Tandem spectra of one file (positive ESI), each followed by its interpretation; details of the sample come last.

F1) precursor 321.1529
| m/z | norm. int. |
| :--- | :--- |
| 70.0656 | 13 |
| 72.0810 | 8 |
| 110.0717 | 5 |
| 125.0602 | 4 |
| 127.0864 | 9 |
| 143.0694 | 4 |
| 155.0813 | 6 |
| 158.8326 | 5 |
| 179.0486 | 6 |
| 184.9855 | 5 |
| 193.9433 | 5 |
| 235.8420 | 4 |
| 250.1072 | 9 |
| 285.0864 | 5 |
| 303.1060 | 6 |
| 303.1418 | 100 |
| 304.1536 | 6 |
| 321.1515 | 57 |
Ranked ion formulas (unconfirmed): C13H22N4NaO4+ 0.13. Neutral losses: H2O to 303.1418. Low-mass fragments fit 110.0717 C5H8N3+, 72.0810 C4H10N+, 70.0656 C4H8N+. It comes off at 50 s.

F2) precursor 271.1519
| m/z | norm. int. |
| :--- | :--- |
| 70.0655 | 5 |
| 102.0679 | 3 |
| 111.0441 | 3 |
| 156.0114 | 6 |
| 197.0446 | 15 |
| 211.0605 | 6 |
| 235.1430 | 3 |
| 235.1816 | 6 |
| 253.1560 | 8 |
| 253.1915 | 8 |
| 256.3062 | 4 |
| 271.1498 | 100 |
Low-mass fragments fit 70.0655 C4H8N+. Possible markers: 70.0655 (proline immonium). It comes off at 61 s.

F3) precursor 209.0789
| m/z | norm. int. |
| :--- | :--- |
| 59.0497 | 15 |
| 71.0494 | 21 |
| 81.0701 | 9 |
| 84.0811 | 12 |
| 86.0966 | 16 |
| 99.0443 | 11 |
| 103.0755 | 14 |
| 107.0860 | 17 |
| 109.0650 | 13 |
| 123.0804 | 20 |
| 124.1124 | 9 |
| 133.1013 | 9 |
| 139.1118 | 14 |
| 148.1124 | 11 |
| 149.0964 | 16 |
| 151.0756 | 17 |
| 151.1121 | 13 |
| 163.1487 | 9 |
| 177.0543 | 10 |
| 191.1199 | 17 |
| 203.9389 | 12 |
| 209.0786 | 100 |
Low-mass fragments fit 123.0804 C8H11O+, 109.0650 C7H9O+, 107.0860 C8H11+, 103.0755 C5H11O2+, 99.0443 C5H7O2+, 81.0701 C6H9+, 71.0494 C4H7O+, 59.0497 C3H7O+. It comes off at 63 s.

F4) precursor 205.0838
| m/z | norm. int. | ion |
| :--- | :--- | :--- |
| 144.0803 | 3 |  |
| 145.0648 | 3 |  |
| 146.0602 | 19 |  |
| 147.0418 | 86 | C7H8NaO2+ (C3H6O lost) |
| 147.0808 | 4 | C10H11O+ (H3NaO2 lost) |
| 159.0916 | 4 |  |
| 163.1111 | 3 |  |
| 188.0708 | 35 |  |
| 190.0742 | 3 |  |
| 205.0831 | 100 | precursor |
Tentative composition C10H14NaO3+. A better scan would help confirm this. It comes off at 59 s.
Chance of each structure for C10H14O3 [M+Na]+: 0.06 2,2,6-trimethyl-7,7a-dihydro-3aH-1,3-benzodioxol-4-one, CC1=CC(=O)C2OC(C)(C)OC2C1; 0.04 2,2-dimethyl-4,4a,8,8a-tetrahydro-1,3-benzodioxin-5-one, CC1(C)OCC2C(=O)C=CCC2O1; 0.04 5-[(4S)-2,2-dimethyl-1,3-dioxolan-4-yl]penta-2,4-dienal, CC1(C)OCC(C=CC=CC=O)O1; 0.03 2,2,3a-trimethyl-4,7a-dihydro-1,3-benzodioxol-5-one, CC1(C)OC2C=CC(=O)CC2(C)O1; 0.83 none of these

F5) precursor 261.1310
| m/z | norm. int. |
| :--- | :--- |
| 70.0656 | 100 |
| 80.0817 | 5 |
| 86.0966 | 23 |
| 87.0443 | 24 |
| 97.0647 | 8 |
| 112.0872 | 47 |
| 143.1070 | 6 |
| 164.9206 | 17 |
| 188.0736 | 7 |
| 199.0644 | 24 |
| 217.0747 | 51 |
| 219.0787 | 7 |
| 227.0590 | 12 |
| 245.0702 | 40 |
Low-mass fragments fit 112.0872 C5H10N3+, 97.0647 C6H9O+, 86.0966 C5H12N+, 70.0656 C4H8N+. Possible markers: 86.0966 (leucine or isoleucine immonium), 70.0656 (proline immonium). It comes off at 50 s.

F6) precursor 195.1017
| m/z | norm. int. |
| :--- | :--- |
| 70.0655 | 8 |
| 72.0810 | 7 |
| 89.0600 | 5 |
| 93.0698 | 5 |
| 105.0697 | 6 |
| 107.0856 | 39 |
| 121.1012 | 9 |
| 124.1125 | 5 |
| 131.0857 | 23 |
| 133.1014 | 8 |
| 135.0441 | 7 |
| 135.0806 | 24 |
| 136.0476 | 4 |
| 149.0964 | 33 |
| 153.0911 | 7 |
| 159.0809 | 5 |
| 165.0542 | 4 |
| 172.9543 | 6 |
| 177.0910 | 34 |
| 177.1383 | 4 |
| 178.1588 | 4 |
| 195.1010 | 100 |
Neutral losses: H2O to 177.0910, CH2O2 to 149.0964, C2H4O2 to 135.0806, CH2O2 + H2O to 131.0857. Low-mass fragments fit 149.0964 C10H13O+, 135.0806 C9H11O+, 133.1014 C10H13+, 131.0857 C10H11+, 121.1012 C9H13+, 107.0856 C8H11+, 105.0697 C8H9+, 93.0698 C7H9+, 89.0600 C4H9O2+, 72.0810 C4H10N+, 70.0655 C4H8N+. Possible markers: 70.0655 (proline immonium). It comes off at 58 s.

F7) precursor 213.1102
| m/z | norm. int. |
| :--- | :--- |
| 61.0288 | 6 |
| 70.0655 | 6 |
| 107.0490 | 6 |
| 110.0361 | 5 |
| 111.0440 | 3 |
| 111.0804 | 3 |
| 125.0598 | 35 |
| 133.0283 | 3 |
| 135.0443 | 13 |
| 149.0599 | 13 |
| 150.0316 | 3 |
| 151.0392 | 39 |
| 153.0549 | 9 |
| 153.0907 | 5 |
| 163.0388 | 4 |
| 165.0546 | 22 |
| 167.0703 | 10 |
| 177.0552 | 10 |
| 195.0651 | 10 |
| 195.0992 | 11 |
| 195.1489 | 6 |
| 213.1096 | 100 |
Neutral losses: H2O to 195.0992. Low-mass fragments fit 153.0549 C8H9O3+, 111.0804 C7H11O+, 111.0440 C6H7O2+, 107.0490 C7H7O+, 70.0655 C4H8N+, 61.0288 C2H5O2+. Possible markers: 70.0655 (proline immonium). It comes off at 56 s.

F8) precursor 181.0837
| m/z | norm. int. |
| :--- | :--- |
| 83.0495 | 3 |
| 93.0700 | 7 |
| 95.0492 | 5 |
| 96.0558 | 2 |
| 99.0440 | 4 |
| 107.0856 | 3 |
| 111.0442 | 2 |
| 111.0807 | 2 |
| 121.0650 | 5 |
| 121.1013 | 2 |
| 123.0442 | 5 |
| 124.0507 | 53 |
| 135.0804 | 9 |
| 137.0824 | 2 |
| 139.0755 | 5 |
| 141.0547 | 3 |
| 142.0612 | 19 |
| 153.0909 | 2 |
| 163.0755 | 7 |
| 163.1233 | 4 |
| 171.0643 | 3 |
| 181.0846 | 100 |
Tentative composition C10H13O3+. It comes off at 57 s.

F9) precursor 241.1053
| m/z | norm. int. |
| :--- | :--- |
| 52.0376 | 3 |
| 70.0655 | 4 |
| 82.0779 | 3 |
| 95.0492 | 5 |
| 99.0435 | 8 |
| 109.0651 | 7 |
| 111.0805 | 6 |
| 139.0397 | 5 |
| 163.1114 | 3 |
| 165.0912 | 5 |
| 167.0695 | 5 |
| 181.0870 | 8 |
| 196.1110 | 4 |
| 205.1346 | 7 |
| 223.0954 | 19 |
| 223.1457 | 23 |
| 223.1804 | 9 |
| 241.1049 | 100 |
Neutral losses: H2O to 223.0954. Low-mass fragments fit 111.0805 C7H11O+, 95.0492 C6H7O+, 70.0655 C4H8N+. Possible markers: 70.0655 (proline immonium). It comes off at 71 s.

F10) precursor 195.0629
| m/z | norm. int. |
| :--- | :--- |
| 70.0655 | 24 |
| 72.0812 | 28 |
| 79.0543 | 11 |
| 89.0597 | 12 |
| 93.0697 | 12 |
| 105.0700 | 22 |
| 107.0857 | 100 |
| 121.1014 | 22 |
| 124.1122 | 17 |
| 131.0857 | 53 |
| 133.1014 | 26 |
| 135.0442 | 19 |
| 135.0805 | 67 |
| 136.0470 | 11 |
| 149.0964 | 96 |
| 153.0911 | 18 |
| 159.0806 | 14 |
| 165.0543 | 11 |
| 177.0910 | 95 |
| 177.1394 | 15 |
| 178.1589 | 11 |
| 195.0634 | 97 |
Low-mass fragments fit 93.0697 C7H9+, 89.0597 C4H9O2+, 79.0543 C6H7+. It comes off at 58 s.

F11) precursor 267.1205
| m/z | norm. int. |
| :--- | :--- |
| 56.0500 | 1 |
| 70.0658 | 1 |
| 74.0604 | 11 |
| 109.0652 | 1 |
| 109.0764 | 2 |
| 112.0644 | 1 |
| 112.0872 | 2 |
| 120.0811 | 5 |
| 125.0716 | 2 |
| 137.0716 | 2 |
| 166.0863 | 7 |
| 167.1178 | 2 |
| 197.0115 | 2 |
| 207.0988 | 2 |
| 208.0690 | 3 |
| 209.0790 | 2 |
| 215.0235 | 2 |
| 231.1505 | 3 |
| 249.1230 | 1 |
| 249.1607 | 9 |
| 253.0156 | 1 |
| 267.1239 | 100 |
Neutral losses: C2H4O2 to 207.0988. Low-mass fragments fit 137.0716 C7H9N2O+, 125.0716 C6H9N2O+, 120.0811 C8H10N+, 112.0872 C5H10N3+, 109.0764 C6H9N2+, 109.0652 C7H9O+, 74.0604 C3H8NO+, 70.0658 C4H8N+, 56.0500 C3H6N+. Possible markers: 120.0811 (phenylalanine immonium). It comes off at 61 s.

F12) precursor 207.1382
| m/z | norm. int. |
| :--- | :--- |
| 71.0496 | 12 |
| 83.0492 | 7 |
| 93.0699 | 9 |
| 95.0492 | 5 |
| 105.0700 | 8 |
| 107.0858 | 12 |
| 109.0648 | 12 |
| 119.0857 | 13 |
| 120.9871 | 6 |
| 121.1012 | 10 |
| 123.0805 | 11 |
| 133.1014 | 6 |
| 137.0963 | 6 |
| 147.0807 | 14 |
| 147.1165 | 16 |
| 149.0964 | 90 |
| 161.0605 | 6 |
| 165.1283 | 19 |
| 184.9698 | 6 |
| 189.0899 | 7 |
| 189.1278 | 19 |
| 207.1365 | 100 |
Ranked ion formulas (unconfirmed): C13H19O2+ 0.94. Under C13H19O2+: assigned ions: 189.1278 C13H17O+, 165.1283 C11H17O+, 149.0964 C10H13O+, 147.1165 C11H15+, 147.0807 C10H11O+, 137.0963 C9H13O+, 133.1014 C10H13+, 123.0805 C8H11O+, 121.1012 C9H13+, 119.0857 C9H11+, 109.0648 C7H9O+, 107.0858 C8H11+, 105.0700 C8H9+, 95.0492 C6H7O+, 93.0699 C7H9+, 83.0492 C5H7O+, 71.0496 C4H7O+. Neutral losses: H2O to 189.1278, C2H2O to 165.1283, C2H4O2 to 147.1165. It comes off at 71 s.

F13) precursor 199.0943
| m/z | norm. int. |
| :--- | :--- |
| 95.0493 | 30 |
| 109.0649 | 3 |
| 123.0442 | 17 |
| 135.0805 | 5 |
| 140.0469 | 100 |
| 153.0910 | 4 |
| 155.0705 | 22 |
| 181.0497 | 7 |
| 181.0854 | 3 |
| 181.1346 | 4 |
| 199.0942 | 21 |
Tentative composition C8H16NaO4+. Another ion of the same compound would help confirm this. Some main peaks are unassigned, so the spectrum may be mixed. It comes off at 52 s.

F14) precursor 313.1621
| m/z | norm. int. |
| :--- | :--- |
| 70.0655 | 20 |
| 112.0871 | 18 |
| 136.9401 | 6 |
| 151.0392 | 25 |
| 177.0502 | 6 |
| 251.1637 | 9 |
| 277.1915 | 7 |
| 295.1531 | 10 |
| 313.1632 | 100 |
Low-mass fragments fit 112.0871 C5H10N3+, 70.0655 C4H8N+. Possible markers: 70.0655 (proline immonium). It comes off at 77 s.

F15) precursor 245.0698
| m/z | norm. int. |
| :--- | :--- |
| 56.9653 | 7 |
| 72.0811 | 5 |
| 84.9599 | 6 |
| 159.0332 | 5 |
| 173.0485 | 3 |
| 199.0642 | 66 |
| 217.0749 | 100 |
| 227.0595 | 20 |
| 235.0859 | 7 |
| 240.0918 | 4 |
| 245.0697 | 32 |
Reads as metal adduct ion. It comes off at 42 s.

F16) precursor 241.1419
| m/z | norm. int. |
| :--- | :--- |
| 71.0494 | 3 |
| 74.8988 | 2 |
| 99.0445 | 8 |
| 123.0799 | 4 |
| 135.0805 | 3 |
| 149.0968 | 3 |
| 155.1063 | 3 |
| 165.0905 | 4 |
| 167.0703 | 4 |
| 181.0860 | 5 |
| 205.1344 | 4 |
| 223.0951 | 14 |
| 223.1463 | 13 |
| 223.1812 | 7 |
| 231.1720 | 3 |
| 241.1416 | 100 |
Low-mass fragments fit 135.0805 C9H11O+, 99.0445 C5H7O2+, 71.0494 C4H7O+. It comes off at 73 s.

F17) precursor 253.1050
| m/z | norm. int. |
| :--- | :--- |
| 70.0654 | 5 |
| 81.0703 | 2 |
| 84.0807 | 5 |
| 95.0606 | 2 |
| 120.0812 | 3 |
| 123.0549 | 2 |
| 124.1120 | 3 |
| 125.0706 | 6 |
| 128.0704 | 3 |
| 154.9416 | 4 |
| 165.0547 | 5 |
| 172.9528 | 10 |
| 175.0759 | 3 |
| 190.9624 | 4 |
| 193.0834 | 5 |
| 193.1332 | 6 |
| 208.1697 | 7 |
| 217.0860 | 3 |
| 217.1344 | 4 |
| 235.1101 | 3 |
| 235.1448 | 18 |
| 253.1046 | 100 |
Neutral losses: C2H4O2 to 193.0834. Low-mass fragments fit 128.0704 C6H10NO2+, 120.0812 C8H10N+, 95.0606 C5H7N2+, 84.0807 C5H10N+, 81.0703 C6H9+, 70.0654 C4H8N+. Possible markers: 120.0812 (phenylalanine immonium), 84.0807 (lysine or pipecolate immonium), 70.0654 (proline immonium). It comes off at 60 s.

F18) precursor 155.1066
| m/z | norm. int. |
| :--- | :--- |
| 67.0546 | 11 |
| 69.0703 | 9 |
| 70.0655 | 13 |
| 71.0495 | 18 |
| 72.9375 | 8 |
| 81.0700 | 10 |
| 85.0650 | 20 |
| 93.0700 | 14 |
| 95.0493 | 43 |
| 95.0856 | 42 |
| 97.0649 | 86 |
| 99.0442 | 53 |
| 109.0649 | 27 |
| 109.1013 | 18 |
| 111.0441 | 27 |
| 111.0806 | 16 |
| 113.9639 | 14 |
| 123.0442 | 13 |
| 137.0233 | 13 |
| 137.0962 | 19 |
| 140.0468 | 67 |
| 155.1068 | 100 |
Neutral losses: H2O to 137.0962, C2H6O to 109.0649, C4H8 to 99.0442, C2H4O2 to 95.0856. Low-mass fragments fit 137.0962 C9H13O+, 111.0806 C7H11O+, 111.0441 C6H7O2+, 109.1013 C8H13+, 109.0649 C7H9O+, 99.0442 C5H7O2+, 97.0649 C6H9O+, 95.0856 C7H11+, 95.0493 C6H7O+, 93.0700 C7H9+, 85.0650 C5H9O+, 81.0700 C6H9+, 71.0495 C4H7O+, 69.0703 C5H9+, 67.0546 C5H7+. It comes off at 45 s.

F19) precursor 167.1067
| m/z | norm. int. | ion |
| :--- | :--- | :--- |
| 79.0545 | 29 | C6H7+ (C4H8O2 lost) |
| 81.0702 | 36 | C6H9+ (C4H6O2 lost) |
| 91.0543 | 18 | C7H7+ (C3H8O2 lost) |
| 93.0700 | 30 | C7H9+ (C3H6O2 lost) |
| 95.0492 | 17 | C6H7O+ (C4H8O lost) |
| 95.0855 | 17 | C7H11+ (C3H4O2 lost) |
| 97.0286 | 15 | C5H5O2+ (C5H10 lost) |
| 97.0650 | 22 | C6H9O+ (C4H6O lost) |
| 97.1013 | 25 | C7H13+ (C3H2O2 lost) |
| 107.0493 | 22 | C7H7O+ (C3H8O lost) |
| 107.0857 | 74 | C8H11+ (C2H4O2 lost) |
| 109.0650 | 98 | C7H9O+ (C3H6O lost) |
| 121.0650 | 45 | C8H9O+ (C2H6O lost) |
| 121.1012 | 31 | C9H13+ (CH2O2 lost) |
| 123.0806 | 30 | C8H11O+ (C2H4O lost) |
| 125.0599 | 47 | C7H9O2+ (C3H6 lost) |
| 125.0963 | 65 | C8H13O+ (C2H2O lost) |
| 131.0858 | 18 | C10H11+ (2 H2O lost) |
| 139.0756 | 23 | C8H11O2+ (C2H4 lost) |
| 149.0600 | 90 |  |
| 149.0964 | 53 | C10H13O+ (H2O lost) |
| 167.1066 | 100 | precursor |
C10H15O2+; most likely C10H14O2 as [M+H]+. No structure assigned. It comes off at 51 s.

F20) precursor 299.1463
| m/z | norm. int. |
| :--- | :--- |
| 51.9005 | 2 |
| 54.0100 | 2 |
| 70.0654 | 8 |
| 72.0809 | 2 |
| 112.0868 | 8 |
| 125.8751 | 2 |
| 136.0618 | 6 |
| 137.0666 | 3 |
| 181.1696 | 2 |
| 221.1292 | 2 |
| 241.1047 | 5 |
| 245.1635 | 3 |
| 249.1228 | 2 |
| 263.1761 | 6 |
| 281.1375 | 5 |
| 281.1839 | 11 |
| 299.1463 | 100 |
Low-mass fragments fit 136.0618 C5H6N5+, 112.0868 C5H10N3+, 72.0809 C4H10N+, 70.0654 C4H8N+. Possible markers: 136.0618 (protonated adenine), 70.0654 (proline immonium). It comes off at 52 s.

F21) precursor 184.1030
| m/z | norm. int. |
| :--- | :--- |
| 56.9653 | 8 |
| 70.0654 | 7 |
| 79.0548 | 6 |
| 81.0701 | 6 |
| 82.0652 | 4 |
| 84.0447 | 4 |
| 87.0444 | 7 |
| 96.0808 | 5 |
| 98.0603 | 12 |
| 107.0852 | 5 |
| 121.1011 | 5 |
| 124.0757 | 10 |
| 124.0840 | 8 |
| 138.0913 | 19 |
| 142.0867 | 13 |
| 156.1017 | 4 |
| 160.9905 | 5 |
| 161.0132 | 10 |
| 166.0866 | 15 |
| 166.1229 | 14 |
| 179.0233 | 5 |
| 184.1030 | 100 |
Low-mass fragments fit 121.1011 C9H13+, 107.0852 C8H11+. It comes off at 57 s.

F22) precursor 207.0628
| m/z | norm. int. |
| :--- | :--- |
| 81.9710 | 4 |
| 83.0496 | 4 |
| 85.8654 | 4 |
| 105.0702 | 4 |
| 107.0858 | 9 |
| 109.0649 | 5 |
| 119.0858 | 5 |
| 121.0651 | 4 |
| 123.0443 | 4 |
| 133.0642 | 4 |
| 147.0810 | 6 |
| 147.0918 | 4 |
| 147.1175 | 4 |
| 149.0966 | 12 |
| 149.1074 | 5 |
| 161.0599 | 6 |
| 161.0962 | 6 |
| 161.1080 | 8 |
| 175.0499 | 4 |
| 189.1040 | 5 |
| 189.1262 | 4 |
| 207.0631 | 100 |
Composition C9H12NaO4+; not identified further. Another ion of the same compound would help confirm this. It comes off at 47 s.

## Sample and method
Organism: Homo sapiens
MS platform: Q Exactive
Method: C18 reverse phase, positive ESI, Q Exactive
Extract: methanol-water (4:1)
Clinical group: Staphylococcus aureus device infection
Material: saliva swab
Treatment: bacteriophage therapy with antibiotics
Time: day 24
Data set: Bacteriophage
